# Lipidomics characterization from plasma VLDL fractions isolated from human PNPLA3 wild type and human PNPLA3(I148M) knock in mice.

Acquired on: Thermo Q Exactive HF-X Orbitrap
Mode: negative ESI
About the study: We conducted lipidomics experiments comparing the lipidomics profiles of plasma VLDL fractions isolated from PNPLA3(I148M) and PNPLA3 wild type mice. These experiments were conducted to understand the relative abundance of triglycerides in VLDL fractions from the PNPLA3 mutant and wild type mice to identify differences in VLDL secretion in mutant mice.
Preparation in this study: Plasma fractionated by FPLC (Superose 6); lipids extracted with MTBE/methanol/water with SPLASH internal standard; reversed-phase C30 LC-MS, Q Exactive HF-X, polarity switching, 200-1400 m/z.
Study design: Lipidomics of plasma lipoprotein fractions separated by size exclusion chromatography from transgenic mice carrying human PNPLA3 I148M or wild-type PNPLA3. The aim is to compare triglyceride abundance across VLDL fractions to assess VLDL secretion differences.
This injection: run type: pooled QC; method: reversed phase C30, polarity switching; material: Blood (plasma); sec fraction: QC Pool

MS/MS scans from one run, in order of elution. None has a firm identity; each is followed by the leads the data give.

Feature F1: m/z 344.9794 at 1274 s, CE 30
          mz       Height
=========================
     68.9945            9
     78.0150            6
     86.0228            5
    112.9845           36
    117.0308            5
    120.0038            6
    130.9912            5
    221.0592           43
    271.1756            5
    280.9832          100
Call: Likely inorganic or metal-containing ion. Estimated probability 0.80.

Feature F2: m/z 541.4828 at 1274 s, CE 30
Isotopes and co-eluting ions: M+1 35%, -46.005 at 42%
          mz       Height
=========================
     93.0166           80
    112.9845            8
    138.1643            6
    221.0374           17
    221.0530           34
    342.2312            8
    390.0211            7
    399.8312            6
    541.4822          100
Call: Tentative composition C33H65O5-. Another ion of the same compound would help confirm this. Much of the strong signal is not assigned to this ion.

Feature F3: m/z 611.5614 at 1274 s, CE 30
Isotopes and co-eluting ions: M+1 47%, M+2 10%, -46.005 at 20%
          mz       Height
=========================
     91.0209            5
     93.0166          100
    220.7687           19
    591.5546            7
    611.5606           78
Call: Tentative composition C38H75O5-. Another ion of the same compound would help confirm this. Much of the strong signal is not assigned to this ion.

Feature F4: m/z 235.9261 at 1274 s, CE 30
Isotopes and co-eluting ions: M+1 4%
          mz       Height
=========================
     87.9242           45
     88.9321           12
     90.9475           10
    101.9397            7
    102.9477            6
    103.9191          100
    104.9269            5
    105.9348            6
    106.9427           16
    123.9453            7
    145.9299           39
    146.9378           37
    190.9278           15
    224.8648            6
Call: Likely inorganic or metal-containing ion. Estimated probability 0.80.

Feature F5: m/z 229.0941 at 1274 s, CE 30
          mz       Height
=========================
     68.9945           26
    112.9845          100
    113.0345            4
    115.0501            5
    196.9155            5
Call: Tentative composition C8H13N4O4-. Another ion of the same compound would help confirm this. Much of the strong signal is not assigned to this ion. The spectrum may be mixed.

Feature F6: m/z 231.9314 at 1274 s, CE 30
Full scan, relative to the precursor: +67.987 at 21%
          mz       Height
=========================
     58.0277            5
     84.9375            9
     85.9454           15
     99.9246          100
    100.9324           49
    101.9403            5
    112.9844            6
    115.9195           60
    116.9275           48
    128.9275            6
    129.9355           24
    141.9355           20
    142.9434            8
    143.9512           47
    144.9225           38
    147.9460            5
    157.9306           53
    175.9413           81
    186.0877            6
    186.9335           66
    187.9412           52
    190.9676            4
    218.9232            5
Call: Likely inorganic or metal-containing ion. Estimated probability 0.80.

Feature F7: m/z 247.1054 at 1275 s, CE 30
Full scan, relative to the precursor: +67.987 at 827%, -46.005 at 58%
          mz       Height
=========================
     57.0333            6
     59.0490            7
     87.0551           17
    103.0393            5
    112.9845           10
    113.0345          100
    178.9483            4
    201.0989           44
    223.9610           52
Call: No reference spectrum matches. No confident formula. Losses from the precursor: CH2O2 to 201.0989.

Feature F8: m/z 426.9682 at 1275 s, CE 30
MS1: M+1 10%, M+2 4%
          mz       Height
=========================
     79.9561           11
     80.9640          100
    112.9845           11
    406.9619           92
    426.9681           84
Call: Likely inorganic or metal-containing ion. Estimated probability 0.80.
